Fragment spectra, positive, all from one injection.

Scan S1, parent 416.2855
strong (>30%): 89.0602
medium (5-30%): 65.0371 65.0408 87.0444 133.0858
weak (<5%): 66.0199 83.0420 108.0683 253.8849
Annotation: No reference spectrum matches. No confident formula. Fragments with one fitting formula: 89.0602 C4H9O2+, 87.0444 C4H7O2+. It comes off at 1.5 min.

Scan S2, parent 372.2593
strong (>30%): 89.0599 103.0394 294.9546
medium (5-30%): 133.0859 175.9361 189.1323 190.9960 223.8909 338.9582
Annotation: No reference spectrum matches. No confident formula. Fragments with one fitting formula: 103.0394 C4H7O3+, 89.0599 C4H9O2+. It comes off at 1.5 min.

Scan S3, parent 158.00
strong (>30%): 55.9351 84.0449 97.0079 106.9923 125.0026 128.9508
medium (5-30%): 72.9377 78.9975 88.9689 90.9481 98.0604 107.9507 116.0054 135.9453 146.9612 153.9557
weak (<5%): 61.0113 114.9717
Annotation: Reads as inorganic or metal-containing ion. (p = 0.80). It comes off at 1.3 min.

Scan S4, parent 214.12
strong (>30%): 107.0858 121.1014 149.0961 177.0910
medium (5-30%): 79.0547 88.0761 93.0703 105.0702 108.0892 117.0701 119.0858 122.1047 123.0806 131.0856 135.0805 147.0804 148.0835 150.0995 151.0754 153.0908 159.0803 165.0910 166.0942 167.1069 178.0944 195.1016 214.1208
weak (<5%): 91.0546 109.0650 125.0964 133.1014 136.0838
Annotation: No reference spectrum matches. No confident formula. Fragments with one fitting formula: 131.0856 C10H11+, 123.0806 C8H11O+, 119.0858 C9H11+, 117.0701 C9H9+, 107.0858 C8H11+, 105.0702 C8H9+, 93.0703 C7H9+, 88.0761 C4H10NO+, 79.0547 C6H7+. It comes off at 1.6 min.

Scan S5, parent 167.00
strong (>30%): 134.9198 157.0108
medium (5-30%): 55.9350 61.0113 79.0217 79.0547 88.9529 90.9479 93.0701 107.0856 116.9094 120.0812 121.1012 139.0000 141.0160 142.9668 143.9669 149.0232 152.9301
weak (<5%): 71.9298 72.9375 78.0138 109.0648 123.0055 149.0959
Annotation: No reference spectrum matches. No confident formula. It comes off at 1.4 min.

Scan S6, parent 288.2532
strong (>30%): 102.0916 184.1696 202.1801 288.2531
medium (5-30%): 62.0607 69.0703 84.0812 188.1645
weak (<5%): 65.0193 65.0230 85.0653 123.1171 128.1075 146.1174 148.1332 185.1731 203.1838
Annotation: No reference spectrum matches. No confident formula. Fragments with one fitting formula: 148.1332 C7H18NO2+, 128.1075 C7H14NO+, 102.0916 C5H12NO+, 85.0653 C5H9O+, 84.0812 C5H10N+, 69.0703 C5H9+, 62.0607 C2H8NO+. It comes off at 1.5 min.

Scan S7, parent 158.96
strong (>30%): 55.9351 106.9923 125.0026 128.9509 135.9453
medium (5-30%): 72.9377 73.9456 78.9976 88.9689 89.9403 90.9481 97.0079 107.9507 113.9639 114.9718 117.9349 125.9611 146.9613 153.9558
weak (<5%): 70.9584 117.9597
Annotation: Reads as inorganic or metal-containing ion. (p = 0.80). It comes off at 1.6 min.

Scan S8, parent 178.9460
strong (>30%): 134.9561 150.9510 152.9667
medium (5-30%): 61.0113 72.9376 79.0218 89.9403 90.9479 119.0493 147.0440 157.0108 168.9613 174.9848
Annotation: Reads as inorganic or metal-containing ion. (p = 0.80). It comes off at 1.6 min.

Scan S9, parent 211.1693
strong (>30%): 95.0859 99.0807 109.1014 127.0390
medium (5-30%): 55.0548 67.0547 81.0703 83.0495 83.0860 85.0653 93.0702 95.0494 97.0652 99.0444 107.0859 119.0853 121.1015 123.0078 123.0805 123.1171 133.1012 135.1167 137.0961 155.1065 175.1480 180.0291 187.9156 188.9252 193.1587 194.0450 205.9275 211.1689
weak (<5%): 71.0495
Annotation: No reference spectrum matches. No confident formula. Fragments with one fitting formula: 123.1171 C9H15+, 123.0805 C8H11O+, 109.1014 C8H13+, 107.0859 C8H11+, 99.0807 C6H11O+, 99.0444 C5H7O2+, 97.0652 C6H9O+, 95.0859 C7H11+, 95.0494 C6H7O+, 93.0702 C7H9+, 85.0653 C5H9O+, 83.0860 C6H11+, 83.0495 C5H7O+, 81.0703 C6H9+, 67.0547 C5H7+, 55.0548 C4H7+. It comes off at 1.5 min.

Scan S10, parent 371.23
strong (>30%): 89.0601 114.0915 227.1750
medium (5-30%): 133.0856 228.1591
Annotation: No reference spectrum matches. No confident formula. Fragments with one fitting formula: 114.0915 C6H12NO+, 89.0601 C4H9O2+. It comes off at 1.6 min.

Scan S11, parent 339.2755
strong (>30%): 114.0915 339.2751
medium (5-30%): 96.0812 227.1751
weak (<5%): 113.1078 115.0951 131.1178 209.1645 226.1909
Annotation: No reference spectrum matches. No confident formula. Fragments with one fitting formula: 114.0915 C6H12NO+, 96.0812 C6H10N+. It comes off at 1.4 min.

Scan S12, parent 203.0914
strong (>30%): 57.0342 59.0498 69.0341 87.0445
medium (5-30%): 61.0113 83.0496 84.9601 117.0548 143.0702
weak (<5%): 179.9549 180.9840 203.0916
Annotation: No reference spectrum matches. No confident formula. Fragments with one fitting formula: 117.0548 C5H9O3+, 87.0445 C4H7O2+, 83.0496 C5H7O+, 69.0341 C4H5O+, 59.0498 C3H7O+, 57.0342 C3H5O+. It comes off at 1.3 min.

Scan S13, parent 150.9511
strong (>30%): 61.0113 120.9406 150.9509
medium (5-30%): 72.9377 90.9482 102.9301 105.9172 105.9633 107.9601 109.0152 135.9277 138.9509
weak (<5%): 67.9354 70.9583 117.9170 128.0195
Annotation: Reads as inorganic or metal-containing ion. (p = 0.80). It comes off at 1.4 min.

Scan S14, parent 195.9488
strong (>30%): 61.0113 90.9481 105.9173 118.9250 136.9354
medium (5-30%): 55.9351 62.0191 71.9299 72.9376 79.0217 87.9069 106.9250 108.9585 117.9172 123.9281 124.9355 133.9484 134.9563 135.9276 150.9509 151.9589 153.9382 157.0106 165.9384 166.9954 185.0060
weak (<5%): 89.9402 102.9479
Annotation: Reads as inorganic or metal-containing ion. (p = 0.80). It comes off at 1.4 min.

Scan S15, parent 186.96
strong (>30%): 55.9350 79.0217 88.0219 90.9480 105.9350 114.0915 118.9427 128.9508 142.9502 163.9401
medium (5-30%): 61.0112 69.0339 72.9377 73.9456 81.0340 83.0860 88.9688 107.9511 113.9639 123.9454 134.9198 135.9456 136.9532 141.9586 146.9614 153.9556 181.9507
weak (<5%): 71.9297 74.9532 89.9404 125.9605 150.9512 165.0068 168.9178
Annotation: Reads as inorganic or metal-containing ion. (p = 0.80). It comes off at 1.5 min.

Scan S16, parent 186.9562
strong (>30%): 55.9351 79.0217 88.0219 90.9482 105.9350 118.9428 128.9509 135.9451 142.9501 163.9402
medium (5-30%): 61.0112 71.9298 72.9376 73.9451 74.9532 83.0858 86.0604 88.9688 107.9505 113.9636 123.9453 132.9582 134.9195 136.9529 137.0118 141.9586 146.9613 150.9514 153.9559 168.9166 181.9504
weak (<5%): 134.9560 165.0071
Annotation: Reads as inorganic or metal-containing ion. (p = 0.80). It comes off at 1.4 min.

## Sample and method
Species: Euphorbiaceae
Acquired on: Q-Exactive Plus
Preparation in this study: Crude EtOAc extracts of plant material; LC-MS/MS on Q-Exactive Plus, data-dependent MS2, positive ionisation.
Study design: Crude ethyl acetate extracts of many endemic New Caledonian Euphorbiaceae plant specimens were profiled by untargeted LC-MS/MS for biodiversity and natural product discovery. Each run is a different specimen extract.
Material: plant crude extract
Extract: ethyl acetate
Method: Q-Exactive Plus, ddMS2, positive mode
Setting: New Caledonia
Data set: New Caledonian Euphorbiaceae part2
MassIVE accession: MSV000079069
